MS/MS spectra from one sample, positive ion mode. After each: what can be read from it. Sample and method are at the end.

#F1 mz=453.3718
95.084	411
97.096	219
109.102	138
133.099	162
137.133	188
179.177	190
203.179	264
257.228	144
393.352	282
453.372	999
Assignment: Best ion formula, uncertain: C31H49O2+. Much of the strong signal is not assigned to this ion. Elutes at 544 s.

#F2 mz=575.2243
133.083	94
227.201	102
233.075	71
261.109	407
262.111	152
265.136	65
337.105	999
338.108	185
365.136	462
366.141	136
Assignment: Ion C31H36NaO9+, likely [M+Na]+ of C31H36O9; structure open. (p = 0.74). Elutes at 584 s.
Peak assignments: 227.201: C14H27O2+ | 261.109: C13H18NaO4+

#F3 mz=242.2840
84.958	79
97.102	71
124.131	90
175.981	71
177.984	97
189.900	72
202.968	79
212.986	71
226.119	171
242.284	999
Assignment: Best ion formula, uncertain: C16H36N+. Elutes at 599 s.

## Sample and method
Organism or sample type: Homo sapiens
Instrument: maXis
Preparation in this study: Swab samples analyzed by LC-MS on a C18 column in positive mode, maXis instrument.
Method: C18 column, positive mode, maXis
Material: skin swab, hand
Title: Surferbiome London
Keywords: surferbiome, american gut
